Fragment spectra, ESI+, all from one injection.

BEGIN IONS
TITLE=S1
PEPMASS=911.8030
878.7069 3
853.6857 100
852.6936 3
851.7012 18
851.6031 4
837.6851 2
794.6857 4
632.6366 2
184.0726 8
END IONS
Best ion formula, uncertain: C54H107N2O8+. This scan alone may not settle the call. Eluted at 8.4 min.

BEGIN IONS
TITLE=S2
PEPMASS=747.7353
747.7341 27 C48H95N2O3+ (precursor)
648.6288 35 C42H82NO3+ (loss of C6H13N)
630.6185 100 C42H80NO2+
612.6088 10
600.6088 2
282.2811 3
264.2688 19 C18H34N+
END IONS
Tentatively the lipid Cer 48:3;O2 (C48H91NO3, [M+NH4]+). Estimated probability 0.64. Eluted at 8.4 min.

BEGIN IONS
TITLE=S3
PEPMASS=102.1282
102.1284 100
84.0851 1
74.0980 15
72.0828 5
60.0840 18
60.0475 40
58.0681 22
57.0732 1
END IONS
Best ion formula, uncertain: C6H16N+. Eluted at 8.5 min.

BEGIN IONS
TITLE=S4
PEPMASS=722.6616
687.5729 5
623.6132 33 C44H79O+ (loss of CH9NO4)
622.6119 5 C40H80NO3+
607.5656 4
605.6052 100 C44H77+
604.5995 19 C40H78NO2+
587.5986 8
575.5911 3
369.3522 40 C27H45+
319.2269 4 C20H31O3+
264.2716 2
237.2407 7
236.2364 13 C16H30N+
100.1127 2
END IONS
Best ion formula, uncertain: C45H88NO5+. Estimated probability 0.57. Eluted at 8.4 min.

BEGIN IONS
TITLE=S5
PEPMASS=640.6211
640.6214 100 C40H82NO4+ (precursor)
623.5403 1
623.3259 1
622.6126 27 C40H80NO3+ (loss of H2O)
605.5462 11
604.6108 3
341.3010 5
340.2934 3
339.2919 5
300.2941 1
282.2811 1 C18H36NO+
272.2600 1
254.2507 1
236.2365 1
END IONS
Tentatively the lipid Cer 40:0;O3 (C40H81NO4, [M+H]+). Estimated probability 0.64. Eluted at 8.2 min.

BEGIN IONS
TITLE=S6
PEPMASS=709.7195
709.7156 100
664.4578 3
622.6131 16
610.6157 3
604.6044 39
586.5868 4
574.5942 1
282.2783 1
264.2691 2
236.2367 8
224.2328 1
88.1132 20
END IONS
Tentative formulas, best first: C45H93N2O3+ (53% of fragment height). By mass alone: 88.1132 C5H14N+. Eluted at 8.4 min.

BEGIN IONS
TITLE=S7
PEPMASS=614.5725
614.5737 18 C37H76NO5+ (precursor)
597.5459 4
579.5370 100 C37H71O4+ (loss of H2O + NH3)
341.3060 19 C21H41O3+
327.2891 8 C20H39O3+
313.2750 16 C19H37O3+
100.1131 2
END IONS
Best ion formula, uncertain: C37H76NO5+. Eluted at 8.3 min.

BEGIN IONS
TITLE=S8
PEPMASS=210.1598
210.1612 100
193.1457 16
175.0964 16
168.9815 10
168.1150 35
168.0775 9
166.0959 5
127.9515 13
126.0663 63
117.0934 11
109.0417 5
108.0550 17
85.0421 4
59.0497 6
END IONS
Best ion formula, uncertain: C11H20N3O+. This spectrum alone may not be enough to confirm it. Eluted at 8.2 min.

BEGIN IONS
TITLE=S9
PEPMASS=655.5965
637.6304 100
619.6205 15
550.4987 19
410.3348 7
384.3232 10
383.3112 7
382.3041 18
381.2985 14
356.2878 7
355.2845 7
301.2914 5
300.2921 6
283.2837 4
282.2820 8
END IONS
Best ion formula, uncertain: C39H79N2O5+. Another ion of the same compound would help confirm this. Eluted at 8.3 min.

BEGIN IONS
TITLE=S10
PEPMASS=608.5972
608.5926 32 C39H78NO3+ (precursor)
590.5871 100 C39H76NO2+ (loss of H2O)
572.5756 8 C39H74NO+ (loss of 2 H2O)
254.2456 6
250.2529 3
236.2373 37 C16H30N+
224.2373 3
END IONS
Tentatively the lipid Cer 39:1;O2 (C39H77NO3, [M+H]+). Estimated probability 0.62. Eluted at 8.2 min.

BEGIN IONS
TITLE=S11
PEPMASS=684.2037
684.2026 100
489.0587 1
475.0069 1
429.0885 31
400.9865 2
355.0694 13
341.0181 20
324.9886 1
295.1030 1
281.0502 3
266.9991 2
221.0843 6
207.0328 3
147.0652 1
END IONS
Likely siloxane background ion. Estimated probability 0.95. Eluted at 8.0 min.

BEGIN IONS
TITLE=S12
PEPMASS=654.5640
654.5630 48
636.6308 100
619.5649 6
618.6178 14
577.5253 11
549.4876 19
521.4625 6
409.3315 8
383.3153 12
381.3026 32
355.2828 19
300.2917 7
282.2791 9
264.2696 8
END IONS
Best ion formula, uncertain: C39H76NO6+. Eluted at 8.3 min.

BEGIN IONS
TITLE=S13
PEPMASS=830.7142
830.7066 100 C48H96NO9+ (precursor)
825.6737 1
824.6730 2
823.6694 4
812.6888 18
787.5659 3
668.6558 54 C42H86NO4+
650.6430 26 C42H84NO3+
649.6373 2
632.6310 6 C42H82NO2+
282.2790 1
264.2696 1
185.0757 2
184.0729 10
END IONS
Best ion formula, uncertain: C48H96NO9+. Estimated probability 0.58. Eluted at 8.1 min.

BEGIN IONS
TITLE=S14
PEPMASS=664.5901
664.5890 100 C41H78NO5+ (precursor)
647.5583 16 C41H75O5+ (loss of NH3)
646.6118 79
629.5483 68 C41H73O4+ (loss of H2O + NH3)
628.6021 19
616.6057 5
565.5667 5
367.3205 6 C23H43O3+
365.3052 10 C23H41O3+
363.2913 4 C23H39O3+
341.3066 5 C21H41O3+
339.2903 35 C21H39O3+
337.2745 6 C21H37O3+
264.2693 17 C18H34N+
END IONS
The ion is C41H78NO5+. Estimated probability 1.00. Eluted at 8.2 min.

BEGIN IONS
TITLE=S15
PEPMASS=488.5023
488.5027 100 C30H66NO3+ (precursor)
471.4773 16 C30H63O3+ (loss of NH3)
471.4556 4
471.3466 7
471.3231 3
458.3117 10
453.3713 6
428.3063 3
359.2055 4
289.2743 23 C17H37O3+
275.2589 3 C16H35O3+
165.0876 4
107.0706 42 C4H11O3+
89.0609 12
END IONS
C30H66NO3+; most likely C30H62O3 as [M+NH4]+. No structure assigned. Estimated probability 0.89. Eluted at 8.0 min.
Ranked candidates for C30H62O3 [M+NH4]+: 1-[2-(2-tridecoxyethoxy)ethoxy]tridecane, CCCCCCCCCCCCCOCCOCCOCCCCCCCCCCCCC 0.22; 1-[2-(2-dodecoxyethoxy)ethoxy]tetradecane, CCCCCCCCCCCCCCOCCOCCOCCCCCCCCCCCC 0.09; CCCCCCCCCCCCCCCCCCCCCCCCCCOCCOCCO (in silico) 0.04; other 0.65

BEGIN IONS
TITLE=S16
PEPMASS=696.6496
696.6502 100 C43H86NO5+ (precursor)
679.6265 3
679.4184 4
651.6292 2
633.6263 5
623.6427 2
605.6090 8
581.5412 100
580.5306 3
579.5392 12
369.3531 11 C27H45+
264.2680 3
100.1133 16 C6H14N+
74.0975 4
END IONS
Best ion formula, uncertain: C43H86NO5+. Estimated probability 0.77. Eluted at 8.4 min.

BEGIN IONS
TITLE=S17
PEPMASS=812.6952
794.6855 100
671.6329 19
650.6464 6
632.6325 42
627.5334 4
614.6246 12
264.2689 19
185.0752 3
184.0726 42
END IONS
Precursor loses H2O to 794.6855, C6H12O6 to 632.6325. Eluted at 8.4 min.

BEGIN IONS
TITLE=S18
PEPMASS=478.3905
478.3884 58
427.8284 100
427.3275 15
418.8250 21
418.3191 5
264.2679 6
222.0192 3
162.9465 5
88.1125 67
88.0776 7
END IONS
Best ion formula, uncertain: C29H52NO4+. This scan alone may not settle the call. Some main peaks are unassigned, so the spectrum may be mixed. Eluted at 8.2 min.

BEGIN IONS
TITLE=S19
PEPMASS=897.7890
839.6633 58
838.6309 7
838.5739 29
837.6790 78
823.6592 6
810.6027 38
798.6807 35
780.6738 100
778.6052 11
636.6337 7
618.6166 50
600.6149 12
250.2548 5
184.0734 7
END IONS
Best ion formula, uncertain: C53H105N2O8+. This scan alone may not settle the call. Eluted at 8.1 min.

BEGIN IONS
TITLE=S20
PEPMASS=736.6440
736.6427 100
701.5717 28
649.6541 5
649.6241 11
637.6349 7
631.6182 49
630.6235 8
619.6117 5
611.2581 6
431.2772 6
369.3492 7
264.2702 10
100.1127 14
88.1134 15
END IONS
By mass alone: 100.1127 C6H14N+, 88.1134 C5H14N+. Eluted at 8.4 min.

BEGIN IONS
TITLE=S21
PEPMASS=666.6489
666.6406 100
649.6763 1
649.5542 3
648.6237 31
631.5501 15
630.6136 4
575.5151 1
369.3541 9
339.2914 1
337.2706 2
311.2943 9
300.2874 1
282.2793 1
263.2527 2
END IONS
Likely inorganic or metal-containing ion. This scan alone may not settle the call. Estimated probability 0.78. Eluted at 8.3 min.

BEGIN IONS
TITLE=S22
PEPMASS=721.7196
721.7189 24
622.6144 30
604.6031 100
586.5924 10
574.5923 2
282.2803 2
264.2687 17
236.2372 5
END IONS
Tentative formulas, best first: C46H93N2O3+ (86% of fragment height). Eluted at 8.4 min.

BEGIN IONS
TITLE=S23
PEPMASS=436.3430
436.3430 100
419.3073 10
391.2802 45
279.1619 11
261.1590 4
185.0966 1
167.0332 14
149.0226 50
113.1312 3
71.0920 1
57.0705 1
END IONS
The ion is C26H46NO4+. This scan alone may not settle the call. Eluted at 8.4 min.

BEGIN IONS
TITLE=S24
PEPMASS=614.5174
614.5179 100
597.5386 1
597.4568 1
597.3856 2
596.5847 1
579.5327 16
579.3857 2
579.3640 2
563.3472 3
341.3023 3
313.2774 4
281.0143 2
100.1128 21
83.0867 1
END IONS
By mass alone: 100.1128 C6H14N+, 83.0867 C6H11+. Eluted at 8.2 min.

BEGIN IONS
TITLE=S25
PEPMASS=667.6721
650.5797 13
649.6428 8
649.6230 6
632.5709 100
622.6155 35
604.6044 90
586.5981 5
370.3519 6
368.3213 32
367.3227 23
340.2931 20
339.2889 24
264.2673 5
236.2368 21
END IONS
Best ion formula, uncertain: C42H87N2O3+. Another ion of the same compound would help confirm this. Eluted at 8.4 min.

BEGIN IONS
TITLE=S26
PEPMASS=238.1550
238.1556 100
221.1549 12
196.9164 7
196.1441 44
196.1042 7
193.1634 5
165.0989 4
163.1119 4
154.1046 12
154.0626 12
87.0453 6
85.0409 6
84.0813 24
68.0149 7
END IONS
Tentative formulas, best first: C12H20N3O2+ (50% of fragment height). Precursor loses C2H2O to 196.1441. By mass alone: 87.0453 C4H7O2+, 85.0409 C3H5N2O+, 84.0813 C5H10N+. Often a marker: 84.0813 (lysine or pipecolate immonium); isomers are possible. Eluted at 8.0 min.

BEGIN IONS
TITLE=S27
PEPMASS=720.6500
720.6495 100 C45H86NO5+ (precursor)
685.6880 1
621.5996 11 C44H77O+ (loss of CH9NO4)
620.6130 1
603.5885 40 C44H75+
602.5889 7 C40H76NO2+
585.5821 3 C37H77O4+
579.5352 12 C37H71O4+
573.5797 1
263.2559 4
262.2545 6 C18H32N+
184.0741 2
100.1133 19 C6H14N+
83.0880 1
END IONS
Best ion formula, uncertain: C45H86NO5+. Estimated probability 0.78. Eluted at 8.0 min.
Ranked candidates for C45H85NO5 [M+H]+: CCCCCCCCC=CCCCCCCCC(=O)OCC(COCCN(CC)CC)OC(=O)CCCCCCCC=CCCCCCCCC 0.25; other 0.75

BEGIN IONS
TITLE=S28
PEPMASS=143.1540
143.1535 100 C8H19N2+ (precursor)
102.0913 3
101.1076 12 C5H13N2+ (loss of C3H6)
84.0818 6 C5H10N+ (loss of C3H9N)
60.0463 1
59.0634 11
END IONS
C8H19N2+; most likely C8H18N2 as [M+H]+. No structure assigned. Estimated probability 0.87. Eluted at 8.5 min.
Ranked candidates for C8H18N2 [M+H]+: N,N'-di(propan-2-yl)ethene-1,2-diamine, CC(C)NC=CNC(C)C 0.06; N,N'-di(propan-2-yl)ethanimidamide, CC(=NC(C)C)NC(C)C 0.06; other 0.88

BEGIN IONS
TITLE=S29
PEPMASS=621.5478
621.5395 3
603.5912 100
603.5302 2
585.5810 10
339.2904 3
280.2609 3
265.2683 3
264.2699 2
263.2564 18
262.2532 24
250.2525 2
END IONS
Best ion formula, uncertain: C39H73O5+. Some main peaks are unassigned, so the spectrum may be mixed. Eluted at 8.0 min.

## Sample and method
Run type: pooled QC
Method: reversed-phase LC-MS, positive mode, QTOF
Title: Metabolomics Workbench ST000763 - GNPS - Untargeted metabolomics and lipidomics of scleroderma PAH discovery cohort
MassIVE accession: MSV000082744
